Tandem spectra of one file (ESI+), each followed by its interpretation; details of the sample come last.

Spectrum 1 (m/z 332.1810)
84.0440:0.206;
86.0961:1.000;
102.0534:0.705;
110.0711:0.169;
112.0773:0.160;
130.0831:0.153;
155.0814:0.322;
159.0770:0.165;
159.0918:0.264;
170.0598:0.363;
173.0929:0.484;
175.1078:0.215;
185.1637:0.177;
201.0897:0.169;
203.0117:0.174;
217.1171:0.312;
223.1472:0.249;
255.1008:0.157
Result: Ion formula probably C14H26N3O6+. (p = 0.54). tR 128 s.
Fragment ions: 217.1171 C9H17N2O4+; 201.0897 C13H13O2+; 185.1637 C10H21N2O+; 175.1078 C7H15N2O3+; 170.0598 C11H8NO+; 159.0918 C10H11N2+; 155.0814 C7H11N2O2+; 110.0711 C5H8N3+; 86.0961 C5H12N+; 84.0440 C4H6NO+
Ranked candidates for C14H25N3O6 [M+H]+: Glu-Ala-Leu, CC(C)CC(NC(=O)C(C)NC(=O)C(N)CCC(=O)O)C(=O)O 0.09; Glu-Ala-Ile, CCC(C)C(NC(=O)C(C)NC(=O)C(N)CCC(=O)O)C(=O)O 0.05; Ala-Glu-Ile, CCC(C)C(NC(=O)C(CCC(=O)O)NC(=O)C(C)N)C(=O)O 0.04; other 0.82

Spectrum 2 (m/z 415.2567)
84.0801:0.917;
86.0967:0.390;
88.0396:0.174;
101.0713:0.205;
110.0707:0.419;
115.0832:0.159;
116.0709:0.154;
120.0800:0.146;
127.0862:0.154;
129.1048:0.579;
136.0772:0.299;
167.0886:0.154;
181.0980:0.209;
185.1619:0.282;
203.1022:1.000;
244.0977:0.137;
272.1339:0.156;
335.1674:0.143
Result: Fragments with one fitting formula: 127.0862 C6H11N2O+, 120.0800 C8H10N+, 116.0709 C5H10NO2+, 101.0713 C4H9N2O+, 88.0396 C3H6NO2+, 86.0967 C5H12N+, 84.0801 C5H10N+. Commonly read as 86.0967 (leucine or isoleucine immonium), 84.0801 (lysine or pipecolate immonium), though other structures fit. No formula scored well. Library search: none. tR 131 s.

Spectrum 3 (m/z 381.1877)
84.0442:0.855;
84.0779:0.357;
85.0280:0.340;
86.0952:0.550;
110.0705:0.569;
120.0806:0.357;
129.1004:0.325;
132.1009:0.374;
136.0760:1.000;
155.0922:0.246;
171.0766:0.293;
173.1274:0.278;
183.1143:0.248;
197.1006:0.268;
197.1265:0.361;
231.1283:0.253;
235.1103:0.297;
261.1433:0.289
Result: Fragments with one fitting formula: 136.0760 C8H10NO+, 120.0806 C8H10N+, 110.0705 C5H8N3+, 86.0952 C5H12N+, 85.0280 C4H5O2+, 84.0442 C4H6NO+. Commonly read as 136.0760 (tyrosine immonium), 120.0806 (phenylalanine immonium), 110.0705 (histidine immonium), though other structures fit. No formula scored well. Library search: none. tR 132 s.

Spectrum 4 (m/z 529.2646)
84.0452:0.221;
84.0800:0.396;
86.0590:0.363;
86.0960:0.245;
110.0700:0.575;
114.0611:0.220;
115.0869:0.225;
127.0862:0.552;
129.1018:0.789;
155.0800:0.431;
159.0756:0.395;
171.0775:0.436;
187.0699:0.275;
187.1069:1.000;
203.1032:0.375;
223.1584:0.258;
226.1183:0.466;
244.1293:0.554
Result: Fragments with one fitting formula: 159.0756 C6H11N2O3+, 127.0862 C6H11N2O+, 115.0869 C5H11N2O+, 110.0700 C5H8N3+, 86.0960 C5H12N+, 86.0590 C4H8NO+, 84.0800 C5H10N+. Commonly read as 110.0700 (histidine immonium), 86.0960 (leucine or isoleucine immonium), 84.0800 (lysine or pipecolate immonium), though other structures fit. No formula scored well. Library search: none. tR 133 s.

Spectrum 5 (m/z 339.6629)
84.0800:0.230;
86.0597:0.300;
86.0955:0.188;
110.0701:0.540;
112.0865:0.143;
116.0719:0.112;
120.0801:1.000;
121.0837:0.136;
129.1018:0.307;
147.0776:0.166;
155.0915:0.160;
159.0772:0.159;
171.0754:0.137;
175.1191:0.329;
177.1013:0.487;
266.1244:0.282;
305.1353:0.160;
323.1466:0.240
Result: Fragments with one fitting formula: 120.0801 C8H10N+, 110.0701 C5H8N3+, 86.0955 C5H12N+, 86.0597 C4H8NO+, 84.0800 C5H10N+. Commonly read as 120.0801 (phenylalanine immonium), 110.0701 (histidine immonium), 86.0955 (leucine or isoleucine immonium), though other structures fit. No formula scored well. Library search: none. tR 134 s.

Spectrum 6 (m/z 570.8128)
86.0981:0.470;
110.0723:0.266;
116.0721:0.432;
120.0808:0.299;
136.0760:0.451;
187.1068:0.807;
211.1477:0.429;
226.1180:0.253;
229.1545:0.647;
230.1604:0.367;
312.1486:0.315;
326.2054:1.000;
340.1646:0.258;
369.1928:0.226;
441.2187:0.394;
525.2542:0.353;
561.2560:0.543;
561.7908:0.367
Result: Fragments with one fitting formula: 136.0760 C8H10NO+, 120.0808 C8H10N+. Commonly read as 136.0760 (tyrosine immonium), 120.0808 (phenylalanine immonium), though other structures fit. No formula scored well. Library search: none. tR 177 s.

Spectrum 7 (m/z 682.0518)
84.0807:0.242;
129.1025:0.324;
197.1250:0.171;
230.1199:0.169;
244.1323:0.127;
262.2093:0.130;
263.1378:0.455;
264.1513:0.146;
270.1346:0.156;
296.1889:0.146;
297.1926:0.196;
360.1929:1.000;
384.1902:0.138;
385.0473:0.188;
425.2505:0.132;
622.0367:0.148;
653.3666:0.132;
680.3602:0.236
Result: Fragments with one fitting formula: 129.1025 C6H13N2O+, 84.0807 C5H10N+. Commonly read as 84.0807 (lysine or pipecolate immonium), though other structures fit. No formula scored well. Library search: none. tR 206 s.

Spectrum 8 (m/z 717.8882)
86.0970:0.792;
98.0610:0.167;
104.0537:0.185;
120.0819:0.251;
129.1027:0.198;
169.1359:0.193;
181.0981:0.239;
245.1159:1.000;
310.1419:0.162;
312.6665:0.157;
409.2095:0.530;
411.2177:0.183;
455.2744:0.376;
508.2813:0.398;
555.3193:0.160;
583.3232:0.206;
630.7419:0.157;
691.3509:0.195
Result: Fragments with one fitting formula: 86.0970 C5H12N+. Commonly read as 86.0970 (leucine or isoleucine immonium), though other structures fit. No formula scored well. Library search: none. tR 213 s.

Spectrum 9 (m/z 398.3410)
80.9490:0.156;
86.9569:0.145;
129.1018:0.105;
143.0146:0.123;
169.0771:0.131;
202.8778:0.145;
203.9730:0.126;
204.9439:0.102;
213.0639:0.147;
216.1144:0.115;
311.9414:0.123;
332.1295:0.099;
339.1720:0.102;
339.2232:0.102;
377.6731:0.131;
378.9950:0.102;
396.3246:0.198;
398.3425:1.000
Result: Ion formula probably C27H44NO+. Much of the strong signal is not assigned to this ion. tR 240 s.

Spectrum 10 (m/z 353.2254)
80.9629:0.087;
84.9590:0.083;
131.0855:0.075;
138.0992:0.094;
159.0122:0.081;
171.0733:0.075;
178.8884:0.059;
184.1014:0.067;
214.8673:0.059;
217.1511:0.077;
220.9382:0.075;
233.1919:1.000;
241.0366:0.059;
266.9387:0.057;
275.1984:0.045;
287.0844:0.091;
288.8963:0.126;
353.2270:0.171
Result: Fragments with one fitting formula: 131.0855 C10H11+. Ranked ion formulas (unconfirmed): C19H33N2O2S+, score 0.09. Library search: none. tR 243 s.

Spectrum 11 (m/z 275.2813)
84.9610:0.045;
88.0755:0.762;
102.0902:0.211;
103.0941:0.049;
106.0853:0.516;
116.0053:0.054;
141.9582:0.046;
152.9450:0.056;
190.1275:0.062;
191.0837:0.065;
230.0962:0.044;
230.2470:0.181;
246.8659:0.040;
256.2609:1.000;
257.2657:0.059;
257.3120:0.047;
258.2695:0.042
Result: Fragments with one fitting formula: 88.0755 C4H10NO+. Ranked ion formulas (unconfirmed): C14H35N4O+, score 0.11. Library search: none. tR 264 s.

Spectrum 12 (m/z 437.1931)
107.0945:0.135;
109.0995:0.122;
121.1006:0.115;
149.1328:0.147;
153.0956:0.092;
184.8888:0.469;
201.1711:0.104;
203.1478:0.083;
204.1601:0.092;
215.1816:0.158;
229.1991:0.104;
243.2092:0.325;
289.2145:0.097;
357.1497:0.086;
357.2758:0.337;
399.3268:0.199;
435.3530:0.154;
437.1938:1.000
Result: Fragments with one fitting formula: 121.1006 C9H13+. No formula scored well. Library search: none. tR 413 s.

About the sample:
MS platform: maXis
Extract: methanol
Medium: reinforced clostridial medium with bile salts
Run type: medium control
Method: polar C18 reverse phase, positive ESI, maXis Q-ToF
Time: 72 h anaerobic incubation
Strain: Enterococcus faecium ERV99
Study: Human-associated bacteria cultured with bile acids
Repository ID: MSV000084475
